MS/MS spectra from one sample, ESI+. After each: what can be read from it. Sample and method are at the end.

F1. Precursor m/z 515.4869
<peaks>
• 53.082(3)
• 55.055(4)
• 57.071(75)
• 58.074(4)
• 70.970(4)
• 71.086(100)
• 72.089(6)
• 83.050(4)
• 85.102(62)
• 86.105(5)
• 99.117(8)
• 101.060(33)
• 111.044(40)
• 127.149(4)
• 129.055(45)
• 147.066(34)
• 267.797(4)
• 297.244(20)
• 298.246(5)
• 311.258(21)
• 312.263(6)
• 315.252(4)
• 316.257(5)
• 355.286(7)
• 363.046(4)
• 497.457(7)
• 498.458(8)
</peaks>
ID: C31H64NO4+; most likely C31H60O4 as [M+NH4]+. No structure assigned. What was isolated is the M+1 isotope of that ion. (p = 0.76). It comes off at 0.5 min.

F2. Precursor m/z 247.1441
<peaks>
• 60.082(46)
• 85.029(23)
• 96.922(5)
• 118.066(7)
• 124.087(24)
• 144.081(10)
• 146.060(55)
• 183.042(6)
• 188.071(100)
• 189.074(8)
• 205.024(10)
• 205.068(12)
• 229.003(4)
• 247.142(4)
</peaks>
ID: [M]+ of C14H19N2O2, probably Hypaphorine, C[N+](C)(C)C(Cc1c[nH]c2ccccc12)C(=O)O. Likely class: Carboxylic acids and derivatives. (p = 0.87). It comes off at 0.7 min.
Annotated peaks: 60.082 C3H10N+ protonated trimethylamine; 85.029 C4H5O2+; 118.066 C8H8N+ from *c1c[nH]c2ccccc12; 144.081 C10H10N+; 146.060 C9H8NO+; 188.071 C11H10NO2+ from *C(Cc1c[nH]c2ccccc12)C(=O)O; 247.142 C14H19N2O2+ precursor
Possible structures for C14H19N2O2 [M]+ (probability): Hypaphorine, C[N+](C)(C)C(Cc1c[nH]c2ccccc12)C(=O)O (0.87); other (0.13)

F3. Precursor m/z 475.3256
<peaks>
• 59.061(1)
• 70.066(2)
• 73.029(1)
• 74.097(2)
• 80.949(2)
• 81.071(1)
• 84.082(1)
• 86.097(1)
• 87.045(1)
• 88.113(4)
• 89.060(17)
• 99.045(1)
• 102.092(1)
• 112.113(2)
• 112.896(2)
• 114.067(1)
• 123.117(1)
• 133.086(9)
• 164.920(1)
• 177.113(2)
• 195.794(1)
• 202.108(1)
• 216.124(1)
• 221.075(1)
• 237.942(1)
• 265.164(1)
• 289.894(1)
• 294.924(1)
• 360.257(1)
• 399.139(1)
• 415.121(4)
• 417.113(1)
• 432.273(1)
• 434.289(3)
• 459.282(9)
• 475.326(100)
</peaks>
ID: Fragments with one fitting formula: 123.117 C9H15+, 114.067 C4H8N3O+, 112.113 C7H14N+, 102.092 C5H12NO+, 89.060 C4H9O2+, 88.113 C5H14N+, 87.045 C4H7O2+, 81.071 C6H9+, 74.097 C4H12N+, 70.066 C4H8N+. Commonly read as 89.060 (polyethylene glycol unit), though other structures fit. It comes off at 0.7 min.

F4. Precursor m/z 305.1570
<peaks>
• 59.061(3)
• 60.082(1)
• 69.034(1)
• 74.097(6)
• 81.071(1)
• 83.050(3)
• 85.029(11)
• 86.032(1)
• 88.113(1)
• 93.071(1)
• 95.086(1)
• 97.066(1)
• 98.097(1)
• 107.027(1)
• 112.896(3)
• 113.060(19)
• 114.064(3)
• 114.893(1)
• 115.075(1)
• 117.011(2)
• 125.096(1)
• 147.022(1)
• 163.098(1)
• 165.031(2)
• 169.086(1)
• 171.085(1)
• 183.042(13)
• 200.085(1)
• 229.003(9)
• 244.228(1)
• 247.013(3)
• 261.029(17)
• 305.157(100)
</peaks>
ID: Fragments with one fitting formula: 97.066 C6H9O+, 88.113 C5H14N+, 85.029 C4H5O2+, 83.050 C5H7O+, 74.097 C4H12N+, 60.082 C3H10N+, 59.061 C2H7N2+. Commonly read as 85.029 (the acylcarnitine marker), though other structures fit. It comes off at 0.8 min.

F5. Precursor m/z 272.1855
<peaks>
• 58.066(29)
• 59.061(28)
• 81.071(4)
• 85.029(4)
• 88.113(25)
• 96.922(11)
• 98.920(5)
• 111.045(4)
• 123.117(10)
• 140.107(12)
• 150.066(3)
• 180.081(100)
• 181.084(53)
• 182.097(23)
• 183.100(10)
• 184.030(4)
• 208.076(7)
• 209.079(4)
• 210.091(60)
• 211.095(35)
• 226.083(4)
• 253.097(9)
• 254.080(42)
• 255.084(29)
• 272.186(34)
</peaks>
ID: Composition C14H26NO4+; not identified further. This scan alone may not settle the call. Much of the strong signal is not assigned to this ion. It comes off at 0.8 min.

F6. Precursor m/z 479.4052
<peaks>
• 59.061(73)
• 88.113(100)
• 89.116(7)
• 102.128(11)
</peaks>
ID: Tentative composition C25H55N2O6+. This ion alone may not settle the call. (p = 0.74). It comes off at 1.9 min.
Annotated peaks: 59.061 C2H7N2+; 88.113 C5H14N+; 102.128 C6H16N+

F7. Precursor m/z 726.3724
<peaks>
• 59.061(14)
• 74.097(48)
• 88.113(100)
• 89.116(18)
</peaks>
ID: Fragments with one fitting formula: 88.113 C5H14N+, 74.097 C4H12N+, 59.061 C2H7N2+. It comes off at 2.6 min.

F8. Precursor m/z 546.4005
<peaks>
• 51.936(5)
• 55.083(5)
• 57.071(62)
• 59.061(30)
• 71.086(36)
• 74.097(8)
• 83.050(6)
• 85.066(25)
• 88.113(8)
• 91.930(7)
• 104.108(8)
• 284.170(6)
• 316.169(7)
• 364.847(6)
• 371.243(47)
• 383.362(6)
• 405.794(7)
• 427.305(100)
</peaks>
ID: Fragments with one fitting formula: 104.108 C5H14NO+, 88.113 C5H14N+, 85.066 C5H9O+, 83.050 C5H7O+, 74.097 C4H12N+, 71.086 C5H11+, 59.061 C2H7N2+, 57.071 C4H9+. It comes off at 2.9 min.

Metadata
Organism or sample type: Homo sapiens
Extract: chloroform/methanol (2:1)
Material: plasma
Dataset: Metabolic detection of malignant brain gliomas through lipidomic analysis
Tags: Malignant brain gliomas, Lipidomics
